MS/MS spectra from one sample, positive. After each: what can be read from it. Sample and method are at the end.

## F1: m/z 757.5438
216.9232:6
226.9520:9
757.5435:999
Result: Tentative composition C40H78NaO11+. This ion alone may not settle the call. tR 9.7 min.

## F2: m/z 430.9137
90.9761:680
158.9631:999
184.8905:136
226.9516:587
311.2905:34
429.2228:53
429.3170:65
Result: Probably not a sample metabolite as such: salt cluster ion, C6H6O12Na7+. Confidence 0.84. tR 9.8 min.

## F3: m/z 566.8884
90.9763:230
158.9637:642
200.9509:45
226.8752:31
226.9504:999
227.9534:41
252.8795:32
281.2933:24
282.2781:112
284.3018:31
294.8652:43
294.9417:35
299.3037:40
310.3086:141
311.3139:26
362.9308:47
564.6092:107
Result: Likely inorganic or metal-containing ion. Confidence 0.80. tR 10.0 min.

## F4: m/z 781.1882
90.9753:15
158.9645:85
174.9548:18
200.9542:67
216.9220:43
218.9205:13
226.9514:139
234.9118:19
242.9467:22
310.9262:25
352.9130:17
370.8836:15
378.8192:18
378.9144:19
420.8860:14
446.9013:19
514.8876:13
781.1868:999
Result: Likely siloxane background ion. This scan alone may not settle the call. Confidence 0.93. tR 9.8 min.

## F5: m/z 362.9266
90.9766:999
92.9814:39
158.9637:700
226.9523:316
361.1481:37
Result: Likely inorganic or metal-containing ion. Confidence 0.80. tR 10.1 min.

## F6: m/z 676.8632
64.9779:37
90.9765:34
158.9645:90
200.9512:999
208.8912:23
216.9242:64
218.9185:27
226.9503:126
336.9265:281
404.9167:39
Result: Likely inorganic or metal-containing ion. Confidence 0.80. tR 10.0 min.

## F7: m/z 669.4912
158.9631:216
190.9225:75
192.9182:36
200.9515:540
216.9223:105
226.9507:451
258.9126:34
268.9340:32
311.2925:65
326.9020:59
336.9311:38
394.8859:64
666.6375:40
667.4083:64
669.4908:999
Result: Tentative composition C36H70NaO9+. This ion alone may not settle the call. Much of the strong signal is not assigned to this ion. tR 9.9 min.

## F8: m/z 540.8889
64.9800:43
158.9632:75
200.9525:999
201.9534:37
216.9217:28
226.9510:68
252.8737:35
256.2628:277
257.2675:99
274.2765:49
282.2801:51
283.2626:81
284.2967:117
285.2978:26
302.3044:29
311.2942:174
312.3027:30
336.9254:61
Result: Likely inorganic or metal-containing ion. Confidence 0.80. tR 10.1 min.

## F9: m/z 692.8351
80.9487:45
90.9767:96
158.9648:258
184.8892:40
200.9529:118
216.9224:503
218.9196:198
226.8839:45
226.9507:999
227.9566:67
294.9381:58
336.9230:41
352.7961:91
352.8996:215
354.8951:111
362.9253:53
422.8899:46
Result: Likely inorganic or metal-containing ion. Confidence 0.80. tR 9.9 min.

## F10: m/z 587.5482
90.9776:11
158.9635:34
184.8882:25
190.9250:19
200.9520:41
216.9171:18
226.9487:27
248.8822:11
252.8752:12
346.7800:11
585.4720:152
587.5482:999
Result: Likely inorganic or metal-containing ion. Confidence 0.80. tR 9.7 min.

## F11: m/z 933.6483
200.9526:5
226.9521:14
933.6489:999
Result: Tentative composition C48H94NaO15+. This ion alone may not settle the call. tR 9.6 min.

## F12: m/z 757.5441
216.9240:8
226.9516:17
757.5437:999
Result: Tentative composition C40H78NaO11+. This ion alone may not settle the call. tR 9.7 min.

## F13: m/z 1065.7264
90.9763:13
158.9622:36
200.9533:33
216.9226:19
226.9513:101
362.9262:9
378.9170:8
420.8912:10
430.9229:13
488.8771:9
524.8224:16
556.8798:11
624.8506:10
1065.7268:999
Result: Tentative composition C56H105O18+. This ion alone may not settle the call. tR 9.5 min.

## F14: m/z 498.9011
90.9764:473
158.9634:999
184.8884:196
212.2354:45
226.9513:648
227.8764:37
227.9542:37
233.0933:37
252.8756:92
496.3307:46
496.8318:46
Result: Probably not a sample metabolite as such: salt cluster ion, C7H3O10F6Na6+. Confidence 0.96. tR 9.7 min.

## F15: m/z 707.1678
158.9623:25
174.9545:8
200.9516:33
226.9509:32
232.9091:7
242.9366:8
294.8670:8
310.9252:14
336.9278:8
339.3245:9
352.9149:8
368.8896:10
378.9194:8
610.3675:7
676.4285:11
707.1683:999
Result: Likely siloxane background ion. This scan alone may not settle the call. Confidence 0.93. tR 9.4 min.

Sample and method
Source given for the study: Marine Sediment
Instrument: impact
Material: marine reef sediment
Extract: 50% methanol
Method: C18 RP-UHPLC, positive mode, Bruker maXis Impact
Dataset: SEED Sediment Samples Dec 2018
Tags: Marine Sediment, Reef, Soil
Repository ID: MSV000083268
